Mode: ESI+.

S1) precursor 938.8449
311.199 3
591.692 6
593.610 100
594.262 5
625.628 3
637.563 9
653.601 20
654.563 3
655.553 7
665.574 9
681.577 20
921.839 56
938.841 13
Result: Ion formula probably C61H112NO5+. This scan alone may not settle the call. RT 4336 s.

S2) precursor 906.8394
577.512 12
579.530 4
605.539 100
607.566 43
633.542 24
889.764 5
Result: The ion is C57H112NO6+. This scan alone may not settle the call. RT 4338 s.

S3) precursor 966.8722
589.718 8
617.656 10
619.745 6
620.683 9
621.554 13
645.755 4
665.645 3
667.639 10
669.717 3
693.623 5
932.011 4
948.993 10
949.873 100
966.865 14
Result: Ion formula probably C63H116NO5+. This scan alone may not settle the call. Estimated probability 0.72. RT 4338 s.
Peaks:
  m/z 949.873 C63H115NO4+•
  m/z 621.554 C43H73O2+
  m/z 617.656 C43H85O+
Ranked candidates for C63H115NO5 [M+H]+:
  CCCCCCC=CCC=CCCCCCCCCCC(=O)OCCCCCCCCCCCC=CCC=CCCCCCCCCCCCC(=O)NC(CO)C(O)C=CCCCCCCCCC, p=4%
  CCCCCCC=CCC=CCCCCCCCC(=O)OCCCCCC=CCC=CCCCCCCCCCC(=O)NC(CO)C(O)C=CCCCCCCCCCCCCCCCCCCC, p=4%
  CCCCCCC=CCC=CCCCCCCCCCC(=O)OCCCCCCCCCCCC=CCC=CCCCCCCCCCC(=O)NC(CO)C(O)C=CCCCCCCCCCCC, p=3%
  other, p=89%

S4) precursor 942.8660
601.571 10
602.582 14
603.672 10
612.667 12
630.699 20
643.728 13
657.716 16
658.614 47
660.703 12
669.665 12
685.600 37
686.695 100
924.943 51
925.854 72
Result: Ion formula probably C61H114NO5+. The selected precursor is its M+2 isotope peak. RT 4339 s.

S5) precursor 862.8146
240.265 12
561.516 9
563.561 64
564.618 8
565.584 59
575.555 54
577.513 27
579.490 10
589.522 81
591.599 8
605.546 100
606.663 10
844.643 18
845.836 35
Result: Ion formula probably C55H108NO5+. RT 4341 s.

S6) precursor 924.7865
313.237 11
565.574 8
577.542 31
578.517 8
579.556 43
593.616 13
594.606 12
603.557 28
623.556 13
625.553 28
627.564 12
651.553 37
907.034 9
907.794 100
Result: Ion formula probably C57H107NNaO6+. Another ion of the same compound would help confirm this. RT 4348 s.

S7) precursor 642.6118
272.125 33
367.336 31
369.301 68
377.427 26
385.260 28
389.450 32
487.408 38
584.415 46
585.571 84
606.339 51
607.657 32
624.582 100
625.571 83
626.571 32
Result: Ion formula probably C43H80NO2+. Some main peaks are unassigned, so the spectrum may be mixed. RT 4356 s.

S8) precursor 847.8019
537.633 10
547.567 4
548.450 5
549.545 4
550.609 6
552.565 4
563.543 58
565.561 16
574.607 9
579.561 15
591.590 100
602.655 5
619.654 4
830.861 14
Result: Ion formula probably C55H107O5+. This scan alone may not settle the call. RT 4357 s.

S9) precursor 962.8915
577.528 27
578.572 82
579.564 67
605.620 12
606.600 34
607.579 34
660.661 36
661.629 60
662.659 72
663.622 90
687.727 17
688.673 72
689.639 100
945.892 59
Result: Ion formula probably C61H118NO6+. The selected precursor is its M+2 isotope peak. RT 4361 s.

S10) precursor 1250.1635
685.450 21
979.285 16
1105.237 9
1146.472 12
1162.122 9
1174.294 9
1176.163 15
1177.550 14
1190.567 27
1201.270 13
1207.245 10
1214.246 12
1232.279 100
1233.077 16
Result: Ion formula probably C86H153O4+. Another ion of the same compound would help confirm this. Some main peaks are unassigned, so the spectrum may be mixed. RT 4362 s.

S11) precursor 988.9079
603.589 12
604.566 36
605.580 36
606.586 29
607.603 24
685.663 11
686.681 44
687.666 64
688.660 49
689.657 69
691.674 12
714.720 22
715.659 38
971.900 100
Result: Ion formula probably C63H120NO6+. The selected precursor is its M+2 isotope peak. RT 4364 s.

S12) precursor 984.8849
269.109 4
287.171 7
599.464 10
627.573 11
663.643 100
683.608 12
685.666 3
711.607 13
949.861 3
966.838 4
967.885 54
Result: Ion formula probably C63H118NO6+. RT 4365 s.

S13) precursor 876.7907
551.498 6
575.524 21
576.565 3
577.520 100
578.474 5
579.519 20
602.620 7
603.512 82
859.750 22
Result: Ion formula probably C55H106NO6+. RT 4369 s.

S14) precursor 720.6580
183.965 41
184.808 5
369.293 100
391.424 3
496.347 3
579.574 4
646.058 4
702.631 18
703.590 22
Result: Ion formula probably C49H86NO2+. This scan alone may not settle the call. Some main peaks are unassigned, so the spectrum may be mixed. RT 4370 s.

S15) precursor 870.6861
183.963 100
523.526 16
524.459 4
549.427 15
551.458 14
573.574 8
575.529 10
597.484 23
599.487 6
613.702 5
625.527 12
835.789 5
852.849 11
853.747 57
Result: Ion formula probably C50H97NO8P+. Estimated probability 0.53. RT 4377 s.
Peaks:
  m/z 625.527 C38H74O4P+
  m/z 549.427 C33H60NO3P+•
  m/z 183.963 C2H3NO7P+

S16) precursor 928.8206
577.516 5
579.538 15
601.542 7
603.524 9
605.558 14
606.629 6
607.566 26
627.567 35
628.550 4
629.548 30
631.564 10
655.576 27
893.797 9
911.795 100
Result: The ion is C59H110NO6+. This scan alone may not settle the call. RT 4380 s.

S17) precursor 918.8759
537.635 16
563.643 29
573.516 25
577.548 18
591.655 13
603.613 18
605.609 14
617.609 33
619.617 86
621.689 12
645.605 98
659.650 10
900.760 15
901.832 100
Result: Ion formula probably C59H116NO5+. RT 4383 s.

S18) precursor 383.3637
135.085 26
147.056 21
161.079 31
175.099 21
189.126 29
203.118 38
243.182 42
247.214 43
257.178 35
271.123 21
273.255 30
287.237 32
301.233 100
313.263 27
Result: The ion is C28H47+. This scan alone may not settle the call. Some main peaks are unassigned, so the spectrum may be mixed. RT 4386 s.

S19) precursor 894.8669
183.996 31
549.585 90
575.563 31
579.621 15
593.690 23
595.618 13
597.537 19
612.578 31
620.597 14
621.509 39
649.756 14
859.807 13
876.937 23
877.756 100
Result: Ion formula probably C57H114NO5+. The selected precursor is its M+2 isotope peak. RT 4390 s.

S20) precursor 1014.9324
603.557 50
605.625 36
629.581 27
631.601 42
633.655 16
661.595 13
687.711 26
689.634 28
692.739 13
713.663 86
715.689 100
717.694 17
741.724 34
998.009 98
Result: Ion formula probably C65H124NO6+. RT 4397 s.

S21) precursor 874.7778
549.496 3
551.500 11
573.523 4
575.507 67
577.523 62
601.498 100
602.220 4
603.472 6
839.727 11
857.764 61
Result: Ion formula probably C55H104NO6+. RT 4402 s.

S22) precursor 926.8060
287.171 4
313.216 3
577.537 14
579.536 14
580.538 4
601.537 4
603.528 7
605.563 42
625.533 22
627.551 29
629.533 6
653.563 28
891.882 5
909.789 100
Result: The ion is C59H108NO6+. This scan alone may not settle the call. RT 4406 s.

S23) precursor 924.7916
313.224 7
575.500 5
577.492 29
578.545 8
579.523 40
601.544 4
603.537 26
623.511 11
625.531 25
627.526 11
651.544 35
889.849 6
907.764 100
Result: The ion is C59H106NO6+. RT 4409 s.

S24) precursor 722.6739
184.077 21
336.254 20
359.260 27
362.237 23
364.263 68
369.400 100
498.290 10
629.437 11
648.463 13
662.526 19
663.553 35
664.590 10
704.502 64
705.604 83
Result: Ion formula probably C49H88NO2+. This scan alone may not settle the call. RT 4409 s.

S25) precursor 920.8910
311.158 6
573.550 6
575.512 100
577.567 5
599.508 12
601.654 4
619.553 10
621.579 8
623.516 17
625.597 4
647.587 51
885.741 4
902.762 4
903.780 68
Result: Ion formula probably C59H118NO5+. This scan alone may not settle the call. Some main peaks are unassigned, so the spectrum may be mixed. RT 4416 s.

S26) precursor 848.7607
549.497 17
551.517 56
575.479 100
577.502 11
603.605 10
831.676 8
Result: Ion formula probably C53H102NO6+. This scan alone may not settle the call. Some main peaks are unassigned, so the spectrum may be mixed. RT 4417 s.

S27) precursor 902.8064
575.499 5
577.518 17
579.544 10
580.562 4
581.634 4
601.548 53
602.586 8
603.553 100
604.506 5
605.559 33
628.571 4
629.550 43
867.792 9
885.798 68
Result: Ion formula probably C57H108NO6+. This scan alone may not settle the call. RT 4424 s.

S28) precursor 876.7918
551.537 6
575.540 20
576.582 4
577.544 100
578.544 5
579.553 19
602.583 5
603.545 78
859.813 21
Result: The ion is C55H106NO6+. This scan alone may not settle the call. RT 4431 s.

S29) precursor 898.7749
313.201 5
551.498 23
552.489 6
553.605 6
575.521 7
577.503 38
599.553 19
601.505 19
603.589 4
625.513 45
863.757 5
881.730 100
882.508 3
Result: Ion formula probably C55H105NNaO6+. Another ion of the same compound would help confirm this. RT 4433 s.

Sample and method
Organism or sample type: Mus musculus
Preparation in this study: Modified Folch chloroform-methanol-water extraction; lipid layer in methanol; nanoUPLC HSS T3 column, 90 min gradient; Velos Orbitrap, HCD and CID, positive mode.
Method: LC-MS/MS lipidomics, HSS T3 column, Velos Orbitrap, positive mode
Material: lung
Strain: C57BL/6J
Dataset: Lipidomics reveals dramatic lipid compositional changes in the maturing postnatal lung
Tags: lipidomics, metabolomics, lung, development, proteomics
